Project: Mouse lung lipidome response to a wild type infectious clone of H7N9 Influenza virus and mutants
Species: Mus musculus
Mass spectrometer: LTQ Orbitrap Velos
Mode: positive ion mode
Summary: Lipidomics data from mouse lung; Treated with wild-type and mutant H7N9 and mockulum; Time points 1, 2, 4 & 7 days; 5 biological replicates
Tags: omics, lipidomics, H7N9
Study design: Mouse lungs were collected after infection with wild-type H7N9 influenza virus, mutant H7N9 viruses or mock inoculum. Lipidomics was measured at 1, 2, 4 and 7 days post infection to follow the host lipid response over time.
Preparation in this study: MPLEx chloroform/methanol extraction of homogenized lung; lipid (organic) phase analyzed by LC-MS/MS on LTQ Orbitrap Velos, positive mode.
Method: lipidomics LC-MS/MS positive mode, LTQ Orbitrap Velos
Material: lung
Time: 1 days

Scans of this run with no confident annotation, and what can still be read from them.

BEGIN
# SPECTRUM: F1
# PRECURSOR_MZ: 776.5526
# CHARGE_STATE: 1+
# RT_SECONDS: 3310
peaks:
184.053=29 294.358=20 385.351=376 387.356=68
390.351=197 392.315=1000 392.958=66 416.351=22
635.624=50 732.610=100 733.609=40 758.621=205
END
The ion is C45H79NO7P+. Likely class: Glycerophospholipids. This scan alone may not settle the call. Estimated probability 0.95.
Assigned peaks: 392.315 C24H42NO3+

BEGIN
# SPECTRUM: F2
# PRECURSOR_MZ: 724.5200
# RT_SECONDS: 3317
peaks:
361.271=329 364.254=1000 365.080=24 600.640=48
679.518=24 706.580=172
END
Best ion formula, uncertain: C41H75NO7P+.

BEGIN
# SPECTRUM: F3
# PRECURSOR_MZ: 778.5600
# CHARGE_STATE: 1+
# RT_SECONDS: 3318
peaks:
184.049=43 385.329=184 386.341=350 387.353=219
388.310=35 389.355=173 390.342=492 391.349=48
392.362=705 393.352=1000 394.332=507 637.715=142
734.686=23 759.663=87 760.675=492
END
Best ion formula, uncertain: C45H79NO7P+. What was isolated is the M+2 isotope of that ion.

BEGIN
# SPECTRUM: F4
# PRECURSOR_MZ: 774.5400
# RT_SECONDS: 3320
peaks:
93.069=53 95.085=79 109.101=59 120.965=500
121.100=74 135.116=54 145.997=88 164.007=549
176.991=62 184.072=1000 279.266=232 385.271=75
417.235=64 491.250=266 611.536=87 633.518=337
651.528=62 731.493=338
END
Fragments with one fitting formula: 135.116 C10H15+, 121.100 C9H13+, 109.101 C8H13+, 95.085 C7H11+, 93.069 C7H9+.

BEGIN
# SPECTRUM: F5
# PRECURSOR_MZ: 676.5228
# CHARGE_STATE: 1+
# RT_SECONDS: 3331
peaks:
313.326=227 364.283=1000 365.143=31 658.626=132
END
Likely formula C37H74NO7P ([M+H]+, ion C37H75NO7P+). This scan alone may not settle the call. Estimated probability 0.93.
Assigned peaks: 364.283 C22H38NO3+

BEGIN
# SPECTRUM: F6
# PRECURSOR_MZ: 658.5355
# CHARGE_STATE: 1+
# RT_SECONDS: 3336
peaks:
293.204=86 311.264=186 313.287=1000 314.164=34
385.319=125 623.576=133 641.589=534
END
Best ion formula, uncertain: C41H72NO5+.
Assigned peaks: 313.287 C23H37+

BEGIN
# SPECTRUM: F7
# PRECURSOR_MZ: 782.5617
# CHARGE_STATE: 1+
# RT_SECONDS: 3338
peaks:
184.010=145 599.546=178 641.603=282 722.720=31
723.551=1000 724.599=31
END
Likely the lipid PC 34:1 (C42H82NO8P, [M+Na]+). This scan alone may not settle the call. Estimated probability 0.90.
Assigned peaks: 641.603 C40H81O5+ (C2HNNaO3P lost)

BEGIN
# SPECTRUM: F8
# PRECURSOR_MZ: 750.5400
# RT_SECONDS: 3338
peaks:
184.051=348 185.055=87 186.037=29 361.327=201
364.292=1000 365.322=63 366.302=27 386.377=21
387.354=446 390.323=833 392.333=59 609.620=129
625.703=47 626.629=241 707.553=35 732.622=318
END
Best ion formula, uncertain: C43H77NO7P+. This scan alone may not settle the call.

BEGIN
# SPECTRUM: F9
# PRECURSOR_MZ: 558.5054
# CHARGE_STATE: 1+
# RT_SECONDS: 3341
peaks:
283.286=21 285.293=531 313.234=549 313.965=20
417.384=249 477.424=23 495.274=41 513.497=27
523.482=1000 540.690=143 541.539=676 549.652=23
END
Best ion formula, uncertain: C33H68NO5+. This scan alone may not settle the call. Some main peaks are unassigned, so the spectrum may be mixed.

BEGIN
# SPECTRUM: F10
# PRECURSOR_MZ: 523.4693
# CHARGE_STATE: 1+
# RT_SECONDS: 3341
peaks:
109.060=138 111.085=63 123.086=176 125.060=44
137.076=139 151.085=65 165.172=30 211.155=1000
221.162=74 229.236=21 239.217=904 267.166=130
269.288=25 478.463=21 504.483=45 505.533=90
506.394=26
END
The ion is C33H63O4+. This scan alone may not settle the call.

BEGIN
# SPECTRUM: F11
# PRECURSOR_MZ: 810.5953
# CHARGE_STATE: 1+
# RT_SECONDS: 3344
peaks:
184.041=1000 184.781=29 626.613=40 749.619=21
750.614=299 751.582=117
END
The ion is C46H85NO8P+.

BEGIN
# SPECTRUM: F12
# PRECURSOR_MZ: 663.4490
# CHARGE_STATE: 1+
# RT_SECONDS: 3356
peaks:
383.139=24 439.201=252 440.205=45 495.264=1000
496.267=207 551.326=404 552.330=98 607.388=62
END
Likely Tris(2,4-di-tert-butylphenyl)phosphate, CC(C)(C)c1ccc(OP(=O)(Oc2ccc(C(C)(C)C)cc2C(C)(C)C)Oc2ccc(C(C)(C)C)cc2C(C)(C)C)c(C(C)(C)C)c1 (C42H63O4P, [M+H]+). Estimated probability 0.84.
Structure candidates for C42H63O4P [M+H]+, most likely first: 84% Tris(2,4-di-tert-butylphenyl)phosphate, CC(C)(C)c1ccc(OP(=O)(Oc2ccc(C(C)(C)C)cc2C(C)(C)C)Oc2ccc(C(C)(C)C)cc2C(C)(C)C)c(C(C)(C)C)c1; 16% not listed
Assigned peaks: 439.201 C26H32O4P+; 495.264 C30H40O4P+ (C12H24 lost); 551.326 C34H48O4P+ (C8H16 lost); 607.388 C38H56O4P+ (C4H8 lost)

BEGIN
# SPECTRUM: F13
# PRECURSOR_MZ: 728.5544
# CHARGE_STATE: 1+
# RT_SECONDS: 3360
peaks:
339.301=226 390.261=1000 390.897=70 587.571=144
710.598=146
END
Likely formula C41H78NO7P ([M+H]+, ion C41H79NO7P+). This scan alone may not settle the call. Estimated probability 0.93.
Assigned peaks: 390.261 C23H36NO4+; 587.571 C40H75O2+ (CH4NO5P lost)

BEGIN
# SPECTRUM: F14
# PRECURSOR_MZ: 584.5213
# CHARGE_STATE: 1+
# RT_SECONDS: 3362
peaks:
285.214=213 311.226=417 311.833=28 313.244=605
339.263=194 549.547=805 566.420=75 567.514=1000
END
Best ion formula, uncertain: C35H70NO5+. This scan alone may not settle the call. Some main peaks are unassigned, so the spectrum may be mixed.

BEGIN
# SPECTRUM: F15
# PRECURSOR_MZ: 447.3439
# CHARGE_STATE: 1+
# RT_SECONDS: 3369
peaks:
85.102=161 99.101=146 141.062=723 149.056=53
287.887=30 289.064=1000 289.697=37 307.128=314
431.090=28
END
Best ion formula, uncertain: C28H47O4+. Some main peaks are unassigned, so the spectrum may be mixed.

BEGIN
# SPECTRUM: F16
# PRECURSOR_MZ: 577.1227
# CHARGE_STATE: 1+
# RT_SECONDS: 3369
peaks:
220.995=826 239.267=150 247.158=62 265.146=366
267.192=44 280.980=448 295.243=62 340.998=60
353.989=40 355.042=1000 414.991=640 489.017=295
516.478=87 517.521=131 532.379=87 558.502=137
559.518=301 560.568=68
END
Likely siloxane background ion. This scan alone may not settle the call. Estimated probability 0.93.

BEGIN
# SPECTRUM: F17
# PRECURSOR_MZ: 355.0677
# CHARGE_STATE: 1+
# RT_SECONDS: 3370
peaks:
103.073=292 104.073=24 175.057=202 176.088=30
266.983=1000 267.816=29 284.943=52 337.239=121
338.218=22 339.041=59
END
Likely siloxane background ion. This scan alone may not settle the call. Estimated probability 0.93.

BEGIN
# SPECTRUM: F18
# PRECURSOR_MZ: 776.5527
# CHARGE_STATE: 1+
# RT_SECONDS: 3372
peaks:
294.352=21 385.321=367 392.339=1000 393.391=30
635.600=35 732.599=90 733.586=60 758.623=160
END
The ion is C45H79NO7P+. This scan alone may not settle the call. Estimated probability 0.98.

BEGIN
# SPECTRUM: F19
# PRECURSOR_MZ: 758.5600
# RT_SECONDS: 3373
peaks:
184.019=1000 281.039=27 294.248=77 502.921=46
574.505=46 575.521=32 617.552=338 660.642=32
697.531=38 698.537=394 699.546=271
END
Best ion formula, uncertain: C40H82NNaO8P+. Another ion of the same compound would help confirm this.

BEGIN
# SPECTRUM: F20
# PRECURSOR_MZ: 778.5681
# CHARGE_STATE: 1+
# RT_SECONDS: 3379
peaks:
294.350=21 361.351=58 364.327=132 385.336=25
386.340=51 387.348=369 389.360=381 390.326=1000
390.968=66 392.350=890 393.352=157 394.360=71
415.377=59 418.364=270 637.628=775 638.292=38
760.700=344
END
The ion is C45H81NO7P+. This scan alone may not settle the call. Estimated probability 0.98.
Assigned peaks: 386.340 C26H44NO+; 387.348 C26H45NO+•; 389.360 C23H49O4+; 392.350 C25H46NO2+; 415.377 C25H51O4+

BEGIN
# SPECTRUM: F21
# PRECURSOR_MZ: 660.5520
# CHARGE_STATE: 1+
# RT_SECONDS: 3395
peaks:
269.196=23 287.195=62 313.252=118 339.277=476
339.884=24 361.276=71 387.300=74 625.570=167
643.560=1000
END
Best ion formula, uncertain: C41H74NO5+. This scan alone may not settle the call. Some main peaks are unassigned, so the spectrum may be mixed.

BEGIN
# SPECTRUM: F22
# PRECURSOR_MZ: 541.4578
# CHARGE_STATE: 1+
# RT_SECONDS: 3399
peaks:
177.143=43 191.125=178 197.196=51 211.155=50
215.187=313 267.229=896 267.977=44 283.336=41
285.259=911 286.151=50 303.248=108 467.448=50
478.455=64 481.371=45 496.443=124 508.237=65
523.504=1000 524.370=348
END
The ion is C36H61O3+. This scan alone may not settle the call. Some main peaks are unassigned, so the spectrum may be mixed.

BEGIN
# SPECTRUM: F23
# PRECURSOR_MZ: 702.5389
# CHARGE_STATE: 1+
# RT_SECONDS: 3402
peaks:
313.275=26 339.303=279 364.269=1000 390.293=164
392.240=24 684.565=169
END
Best ion formula, uncertain: C39H77NO7P+.

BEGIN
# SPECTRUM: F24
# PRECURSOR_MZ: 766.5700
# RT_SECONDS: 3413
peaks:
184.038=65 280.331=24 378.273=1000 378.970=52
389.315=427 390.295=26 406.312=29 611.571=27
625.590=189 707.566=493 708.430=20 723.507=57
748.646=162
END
Best ion formula, uncertain: C44H81NO7P+. Estimated probability 0.66.
Assigned peaks: 184.038 C11H6NO2+; 378.273 C23H38O4+•; 389.315 C22H46O3P+; 625.590 C43H77O2+ (CH4NO5P lost)

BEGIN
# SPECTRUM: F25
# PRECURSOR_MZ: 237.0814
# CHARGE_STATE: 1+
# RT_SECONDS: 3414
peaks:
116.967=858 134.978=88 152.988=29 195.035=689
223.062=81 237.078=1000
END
Likely calcium adduct ion: CaC8H21O3S+. Estimated probability 0.93.
